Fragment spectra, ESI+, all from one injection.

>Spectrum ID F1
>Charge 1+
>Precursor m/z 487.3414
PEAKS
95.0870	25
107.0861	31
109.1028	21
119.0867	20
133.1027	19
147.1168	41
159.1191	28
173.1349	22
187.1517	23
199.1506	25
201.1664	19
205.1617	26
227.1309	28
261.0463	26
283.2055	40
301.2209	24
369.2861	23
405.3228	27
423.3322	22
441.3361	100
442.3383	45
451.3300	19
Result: Ion formula probably C30H47O5+. This ion alone may not settle the call. Some main peaks are unassigned, so the spectrum may be mixed. Observed at 4.0 min.

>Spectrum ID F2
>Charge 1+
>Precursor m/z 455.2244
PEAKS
83.0864	1 = C6H11+
95.0866	1 = C7H11+
97.1023	1 = C7H13+
100.9997	1
107.0865	1 = C8H11+
109.1022	1 = C8H13+
125.0979	4
140.0696	2
145.1024	1 = C11H13+
145.9752	1
157.1031	1
189.1144	4
211.0939	17 = C9H16NaO4+
212.1006	3
245.1409	3
267.1202	16 = C12H20NaO5+
268.1276	3
301.1456	1 = C18H21O4+
306.7209	1
413.2666	7
414.2796	3
455.2249	100 = C21H36NaO9+ (precursor)
Result: Ion formula probably C21H36NaO9+. Observed at 3.9 min.

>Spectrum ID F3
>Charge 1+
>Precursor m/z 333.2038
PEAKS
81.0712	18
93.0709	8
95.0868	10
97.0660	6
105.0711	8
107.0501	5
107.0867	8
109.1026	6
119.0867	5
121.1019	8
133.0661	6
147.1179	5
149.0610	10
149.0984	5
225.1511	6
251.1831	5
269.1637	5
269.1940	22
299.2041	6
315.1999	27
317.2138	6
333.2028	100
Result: By mass alone: 147.1179 C11H15+, 121.1019 C9H13+, 119.0867 C9H11+, 107.0867 C8H11+, 107.0501 C7H7O+, 105.0711 C8H9+, 97.0660 C6H9O+, 93.0709 C7H9+. Observed at 4.1 min.

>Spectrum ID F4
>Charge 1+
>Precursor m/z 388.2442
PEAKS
76.0399	36 = C2H6NO2+
81.0712	3
83.0861	5 = C6H11+
87.0567	8
97.1027	4
107.0870	3
115.0504	26 = C4H7N2O2+
133.0608	100 = C4H9N2O3+
134.0652	6
163.1505	5
181.1587	25 = C12H21O+
182.1622	4
190.0848	7
210.1853	17 = C13H24NO+
211.1916	2
214.0852	3
228.1957	19 = C13H26NO2+
229.2031	3
238.1806	7 = C14H24NO2+
256.1905	61 = C14H26NO3+
257.1940	10
313.2118	4 = C16H29N2O4+ (C2H5NO2 lost)
Result: Ion formula probably C18H34N3O6+. Confidence 0.57. Observed at 4.0 min.

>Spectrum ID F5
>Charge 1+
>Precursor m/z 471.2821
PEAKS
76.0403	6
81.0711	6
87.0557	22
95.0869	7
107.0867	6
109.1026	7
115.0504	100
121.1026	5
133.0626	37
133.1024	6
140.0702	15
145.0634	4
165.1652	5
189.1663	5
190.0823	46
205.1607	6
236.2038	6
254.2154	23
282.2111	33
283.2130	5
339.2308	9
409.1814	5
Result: By mass alone: 133.1024 C10H13+, 115.0504 C4H7N2O2+, 107.0867 C8H11+, 87.0557 C3H7N2O+, 76.0403 C2H6NO2+. Observed at 4.2 min.

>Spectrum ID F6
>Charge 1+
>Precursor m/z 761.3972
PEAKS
86.0969	71 = C5H12N+
120.0824	56
130.0669	30
159.0939	100
202.0853	14
227.1574	19
233.1649	20 = C14H21N2O+
246.1270	11 = C18H16N+
261.1408	11
261.1646	19 = C20H21+
274.1182	30 = C14H16N3O3+
289.1364	10
334.1590	13 = C25H20N+
343.1448	10 = C22H19N2O2+
370.1504	27
371.1428	16
388.1681	22
403.1812	11
518.2152	13
631.2891	22
632.3038	13
744.3904	13
Result: Ion C39H53N8O8+, likely [M+H]+ of C39H52N8O8; structure open. Likely class: Carboxylic acids and derivatives. Confidence 0.96. Observed at 4.2 min.

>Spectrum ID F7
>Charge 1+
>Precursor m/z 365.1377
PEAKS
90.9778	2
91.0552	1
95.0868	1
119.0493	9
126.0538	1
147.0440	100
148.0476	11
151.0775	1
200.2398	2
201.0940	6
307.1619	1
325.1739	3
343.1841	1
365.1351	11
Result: Tentative formulas, best first: C14H25N2O7S+, score 0.11. Observed at 4.3 min.

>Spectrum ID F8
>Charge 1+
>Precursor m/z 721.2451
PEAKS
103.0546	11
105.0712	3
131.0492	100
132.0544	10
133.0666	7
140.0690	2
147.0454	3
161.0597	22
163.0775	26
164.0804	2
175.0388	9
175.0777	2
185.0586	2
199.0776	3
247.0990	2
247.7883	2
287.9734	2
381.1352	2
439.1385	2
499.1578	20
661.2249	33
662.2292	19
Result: Losses from the precursor: C2H4O2 to 661.2249. By mass alone: 103.0546 C8H7+. Observed at 4.3 min.

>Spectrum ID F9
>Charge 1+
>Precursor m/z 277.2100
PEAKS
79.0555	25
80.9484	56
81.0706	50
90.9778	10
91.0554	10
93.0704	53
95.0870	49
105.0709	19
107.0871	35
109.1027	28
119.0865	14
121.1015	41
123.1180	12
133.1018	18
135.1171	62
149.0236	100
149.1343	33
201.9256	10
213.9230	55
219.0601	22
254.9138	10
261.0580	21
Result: Unknown. Observed at 4.1 min.

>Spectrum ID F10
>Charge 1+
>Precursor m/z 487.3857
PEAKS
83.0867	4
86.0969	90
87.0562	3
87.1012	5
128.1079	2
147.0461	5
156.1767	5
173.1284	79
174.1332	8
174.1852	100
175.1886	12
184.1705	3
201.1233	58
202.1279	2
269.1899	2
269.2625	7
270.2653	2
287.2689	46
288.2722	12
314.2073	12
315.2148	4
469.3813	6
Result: Tentative formulas, best first: C25H51N4O5+, score 0.13. By mass alone: 174.1852 C10H24NO+, 86.0969 C5H12N+. Commonly read as 86.0969 (leucine or isoleucine immonium), though other structures fit. Observed at 4.3 min.

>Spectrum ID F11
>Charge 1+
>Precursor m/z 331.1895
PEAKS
109.1028	4
145.0648	7 = C10H9O+
149.0598	12 = C9H9O2+
159.0821	4
171.0803	6 = C12H11O+
203.0801	4
203.1065	100 = C13H15O2+
204.1100	16
207.1269	3
215.1098	7
227.1428	7 = C16H19O+
267.1739	10 = C19H23O+ (CH2O2 + H2O lost)
268.1828	3
269.1892	4 = C19H25O+ (CH2O3 lost)
285.1893	8
287.1994	7 = C19H27O2+ (CO2 lost)
313.1786	10 = C20H25O3+ (H2O lost)
314.1888	4
315.1952	9
316.0574	21
317.0612	6
331.1893	100 = C20H27O4+ (precursor)
Result: [M+H]+ of C20H26O4; best candidate, uncertain: 15-Hydroxy-7-oxodehydroabietic acid, CC(C)(O)c1ccc2c(c1)C(=O)CC1C(C)(C(=O)O)CCCC21C. Likely class: Prenol lipids. Confidence 0.59. Observed at 4.0 min.
Structure candidates for C20H26O4 [M+H]+, most likely first: 15-Hydroxy-7-oxodehydroabietic acid, CC(C)(O)c1ccc2c(c1)C(=O)CC1C(C)(C(=O)O)CCCC21C: 0.59; something else: 0.41

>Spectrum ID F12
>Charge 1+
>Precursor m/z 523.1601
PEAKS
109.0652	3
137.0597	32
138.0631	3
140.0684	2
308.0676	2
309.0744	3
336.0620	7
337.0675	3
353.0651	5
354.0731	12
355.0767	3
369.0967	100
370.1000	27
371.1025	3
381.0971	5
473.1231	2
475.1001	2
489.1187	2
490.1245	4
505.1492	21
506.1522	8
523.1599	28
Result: Losses from the precursor: H2O to 505.1492. Observed at 4.2 min.

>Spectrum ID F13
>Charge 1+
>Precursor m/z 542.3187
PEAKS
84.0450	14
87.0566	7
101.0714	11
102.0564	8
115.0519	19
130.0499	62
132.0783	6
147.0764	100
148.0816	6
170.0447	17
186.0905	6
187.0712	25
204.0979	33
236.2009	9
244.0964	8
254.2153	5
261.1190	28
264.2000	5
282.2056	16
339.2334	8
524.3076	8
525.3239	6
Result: By mass alone: 147.0764 C5H11N2O3+, 130.0499 C5H8NO3+, 101.0714 C4H9N2O+, 84.0450 C4H6NO+. Observed at 4.2 min.

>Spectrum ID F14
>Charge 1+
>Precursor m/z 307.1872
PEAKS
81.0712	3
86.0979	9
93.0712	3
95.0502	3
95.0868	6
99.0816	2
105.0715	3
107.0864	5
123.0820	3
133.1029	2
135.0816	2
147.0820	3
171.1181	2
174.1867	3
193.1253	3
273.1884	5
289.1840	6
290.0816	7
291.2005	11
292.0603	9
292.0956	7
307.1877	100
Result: By mass alone: 174.1867 C10H24NO+, 107.0864 C8H11+, 99.0816 C6H11O+, 95.0502 C6H7O+. Observed at 4.2 min.

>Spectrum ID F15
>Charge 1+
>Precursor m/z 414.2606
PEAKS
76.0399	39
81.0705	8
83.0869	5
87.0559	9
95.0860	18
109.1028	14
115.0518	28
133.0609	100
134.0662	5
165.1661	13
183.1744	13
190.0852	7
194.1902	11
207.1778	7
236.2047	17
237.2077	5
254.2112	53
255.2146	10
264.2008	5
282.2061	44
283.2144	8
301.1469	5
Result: By mass alone: 95.0860 C7H11+, 87.0559 C3H7N2O+, 81.0705 C6H9+, 76.0399 C2H6NO2+. Observed at 4.3 min.

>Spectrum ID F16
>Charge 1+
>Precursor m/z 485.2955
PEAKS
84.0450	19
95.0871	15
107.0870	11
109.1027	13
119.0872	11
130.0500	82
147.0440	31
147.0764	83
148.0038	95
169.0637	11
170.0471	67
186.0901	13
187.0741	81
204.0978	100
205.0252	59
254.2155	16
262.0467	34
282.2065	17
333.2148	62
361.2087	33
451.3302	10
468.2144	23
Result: By mass alone: 147.0764 C5H11N2O3+, 130.0500 C5H8NO3+, 84.0450 C4H6NO+. Commonly read as 84.0450 (glutamate or glutamine fragment), though other structures fit. Observed at 4.2 min.

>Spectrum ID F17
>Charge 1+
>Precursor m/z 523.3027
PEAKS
137.0597	6 = C8H9O2+
140.0700	1
229.1599	1
273.0381	1
273.1458	100 = C15H22NaO3+
274.1216	1
274.1491	20
275.1577	1
291.1562	5 = C15H24NaO4+
336.0692	1
354.0725	2
369.0966	19
370.1002	5
505.1499	4
506.1618	1
Result: Ion formula probably C30H44NaO6+. Confidence 0.81. Observed at 4.2 min.

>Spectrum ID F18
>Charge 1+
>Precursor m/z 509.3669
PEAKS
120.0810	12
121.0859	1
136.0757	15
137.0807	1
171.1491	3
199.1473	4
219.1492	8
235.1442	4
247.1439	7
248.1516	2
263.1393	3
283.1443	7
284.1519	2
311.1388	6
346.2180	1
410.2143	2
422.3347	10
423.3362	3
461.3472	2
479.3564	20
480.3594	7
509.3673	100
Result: Losses from the precursor: CH2O to 479.3564. By mass alone: 120.0810 C8H10N+. Commonly read as 120.0810 (phenylalanine immonium), though other structures fit. Observed at 4.3 min.

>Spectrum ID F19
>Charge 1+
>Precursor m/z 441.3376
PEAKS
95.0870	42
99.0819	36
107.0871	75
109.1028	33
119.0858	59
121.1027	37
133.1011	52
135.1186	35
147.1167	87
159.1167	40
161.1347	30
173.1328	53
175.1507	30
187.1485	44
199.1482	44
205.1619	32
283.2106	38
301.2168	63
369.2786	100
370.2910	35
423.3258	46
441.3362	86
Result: Composition C29H45O3+; not identified further. Observed at 4.0 min.

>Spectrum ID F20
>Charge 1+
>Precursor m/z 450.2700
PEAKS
81.0704	9 = C6H9+
95.0859	11 = C7H11+
97.1016	31 = C7H13+
107.0870	18
119.0859	12 = C9H11+
121.1027	10
125.0962	54 = C8H13O+
145.1028	9
159.1169	10 = C12H15+
171.1037	10 = C12H13N+•
187.1509	18
189.1119	60 = C9H17O4+
201.1667	14
205.1618	10
227.1275	100 = C12H19O4+
228.1310	16
245.1378	76 = C12H21O5+
246.1456	10
397.2220	19 = C21H33O7+ (2 H2O + NH3 lost)
405.3144	15
415.2324	55 = C21H35O8+ (H2O + NH3 lost)
416.2363	19
Result: Ion formula probably C21H40NO9+. Observed at 4.0 min.

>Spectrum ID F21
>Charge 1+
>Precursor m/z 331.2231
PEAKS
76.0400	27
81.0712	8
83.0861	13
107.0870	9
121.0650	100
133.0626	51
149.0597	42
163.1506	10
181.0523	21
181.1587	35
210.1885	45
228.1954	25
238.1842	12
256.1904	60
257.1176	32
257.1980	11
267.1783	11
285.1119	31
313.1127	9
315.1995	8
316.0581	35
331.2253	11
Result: Losses from the precursor: C2H5NO2 to 256.1904. By mass alone: 83.0861 C6H11+, 76.0400 C2H6NO2+. Observed at 4.1 min.

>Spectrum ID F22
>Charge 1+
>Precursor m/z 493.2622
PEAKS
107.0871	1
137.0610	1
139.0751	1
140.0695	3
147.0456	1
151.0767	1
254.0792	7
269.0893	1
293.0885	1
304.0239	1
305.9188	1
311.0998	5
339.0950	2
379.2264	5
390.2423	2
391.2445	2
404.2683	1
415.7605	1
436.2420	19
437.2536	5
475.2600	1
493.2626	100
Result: By mass alone: 151.0767 C9H11O2+, 137.0610 C8H9O2+. Observed at 4.3 min.

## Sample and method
Organism listed for the study: Homo sapiens
Mass spectrometer: Q Exactive
Preparation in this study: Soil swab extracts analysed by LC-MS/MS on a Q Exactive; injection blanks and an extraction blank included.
Treatment: corpse decomposition
Setting: pine forest
Health: post rupture
Material: soil beneath corpse left hip
Time: 10 days since placement
Data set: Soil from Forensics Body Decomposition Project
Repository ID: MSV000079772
